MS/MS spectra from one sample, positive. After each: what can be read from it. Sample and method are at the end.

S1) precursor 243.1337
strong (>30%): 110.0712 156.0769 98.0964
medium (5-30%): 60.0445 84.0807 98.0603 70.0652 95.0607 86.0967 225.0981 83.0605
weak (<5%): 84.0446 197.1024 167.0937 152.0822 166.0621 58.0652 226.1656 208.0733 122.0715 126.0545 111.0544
Ion formula C11H19N2O4+; adduct and structure open. A better scan would help confirm this. The spectrum may be mixed. It comes off at 13.8 min. CE 50.

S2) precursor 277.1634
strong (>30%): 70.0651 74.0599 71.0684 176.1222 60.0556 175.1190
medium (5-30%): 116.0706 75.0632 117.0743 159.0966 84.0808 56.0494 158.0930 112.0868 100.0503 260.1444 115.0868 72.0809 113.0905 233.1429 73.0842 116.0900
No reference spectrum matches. No formula scored well. Fragments with one fitting formula: 116.0706 C5H10NO2+, 115.0868 C5H11N2O+, 112.0868 C5H10N3+, 100.0503 C3H6N3O+, 84.0808 C5H10N+, 74.0599 C3H8NO+, 72.0809 C4H10N+, 70.0651 C4H8N+, 56.0494 C3H6N+. The spectrum may be mixed. It comes off at 13.8 min. CE 50.

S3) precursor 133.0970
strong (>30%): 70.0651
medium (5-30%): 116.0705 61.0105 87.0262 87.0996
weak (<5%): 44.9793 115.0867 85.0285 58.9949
[M+H]+ of C5H12N2O2, probably Ornithine, NCCCC(N)C(=O)O. Estimated probability 0.80. It comes off at 13.8 min. CE 50.
Candidates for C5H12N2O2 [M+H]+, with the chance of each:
80% Ornithine, NCCCC(N)C(=O)O
20% not listed
Peaks:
m/z 70.0651 C4H8N+ (CH5NO2 lost)
m/z 116.0705 C5H10NO2+ (NH3 lost)

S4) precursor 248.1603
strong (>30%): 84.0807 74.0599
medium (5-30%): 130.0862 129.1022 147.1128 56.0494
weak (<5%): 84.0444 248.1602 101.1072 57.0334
[M+H]+ of C10H21N3O4; probably Thr-Lys, CC(O)C(N)C(=O)NC(CCCCN)C(=O)O or a near isomer. Estimated probability 0.73. It comes off at 13.8 min. CE 50.
Candidates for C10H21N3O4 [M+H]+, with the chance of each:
73% Thr-Lys, CC(O)C(N)C(=O)NC(CCCCN)C(=O)O
27% not listed
Peaks:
m/z 56.0494 C3H6N+
m/z 74.0599 C3H8NO+
m/z 84.0807 C5H10N+
m/z 129.1022 C6H13N2O+
m/z 130.0862 C6H12NO2+
m/z 147.1128 C6H15N2O2+
m/z 248.1602 precursor

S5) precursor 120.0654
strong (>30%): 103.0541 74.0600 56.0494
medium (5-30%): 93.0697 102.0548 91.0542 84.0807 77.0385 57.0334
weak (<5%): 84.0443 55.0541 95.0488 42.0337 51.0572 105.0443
Ion formula C4H10NO3+; adduct and structure open. Class: Carboxylic acids and derivatives. Estimated probability 1.00. It comes off at 13.8 min. CE 50.
Peaks:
m/z 56.0494 C3H6N+ (CH2O2 + H2O lost)
m/z 57.0334 C3H5O+ (CH5NO2 lost)
m/z 74.0600 C3H8NO+ (CH2O2 lost)
m/z 102.0548 C4H8NO2+ (H2O lost)

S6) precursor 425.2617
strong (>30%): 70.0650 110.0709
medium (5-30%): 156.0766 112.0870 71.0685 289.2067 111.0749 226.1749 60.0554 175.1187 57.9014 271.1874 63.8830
Tentatively CCC(C)C(NC(=O)C(N)CCCN=C(N)N)C(=O)NC(Cc1cnc[nH]1)C(=O)O or a related isomer (C18H32N8O4, [M+H]+). A better scan would help confirm this. Estimated probability 0.52. It comes off at 13.8 min. CE 50.
Candidates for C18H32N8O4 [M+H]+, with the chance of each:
6% CCC(C)C(NC(=O)C(N)CCCN=C(N)N)C(=O)NC(Cc1cnc[nH]1)C(=O)O
5% CC(C)CC(NC(=O)C(N)CCCN=C(N)N)C(=O)NC(Cc1cnc[nH]1)C(=O)O
89% not listed
Peaks:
m/z 70.0650 C4H8N+
m/z 110.0709 C5H8N3+
m/z 112.0870 C5H10N3+
m/z 156.0766 C6H10N3O2+
m/z 175.1187 C6H15N4O2+
m/z 271.1874 C11H23N6O2+

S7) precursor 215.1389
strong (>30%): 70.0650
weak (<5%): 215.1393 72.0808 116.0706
[M+H]+ of C10H18N2O3; probably H-Pro-Val-OH, CC(C)C(NC(=O)C1CCCN1)C(=O)O or a near isomer. Class: Carboxylic acids and derivatives. Estimated probability 0.78. It comes off at 13.8 min. CE 50.
Candidates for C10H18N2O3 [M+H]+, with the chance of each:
78% H-Pro-Val-OH, CC(C)C(NC(=O)C1CCCN1)C(=O)O
22% not listed
Peaks:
m/z 70.0650 C4H8N+
m/z 215.1393 precursor

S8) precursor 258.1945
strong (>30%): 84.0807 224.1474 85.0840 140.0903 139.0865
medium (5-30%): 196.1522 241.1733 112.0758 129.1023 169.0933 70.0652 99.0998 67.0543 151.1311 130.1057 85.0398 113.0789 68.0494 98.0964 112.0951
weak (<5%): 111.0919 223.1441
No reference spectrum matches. No formula scored well. Fragments with one fitting formula: 129.1023 C6H13N2O+, 98.0964 C6H12N+, 85.0398 C3H5N2O+, 84.0807 C5H10N+, 70.0652 C4H8N+, 68.0494 C4H6N+, 67.0543 C5H7+. The spectrum may be mixed. It comes off at 13.8 min. CE 50.

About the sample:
Organism or sample type: Escherichia coli
MS platform: Thermo Orbitrap Exploris 240
Sample metadata: strain: clinical isolate; time: 0 h; treatment: untreated growth control; material: culture supernatant
Dataset: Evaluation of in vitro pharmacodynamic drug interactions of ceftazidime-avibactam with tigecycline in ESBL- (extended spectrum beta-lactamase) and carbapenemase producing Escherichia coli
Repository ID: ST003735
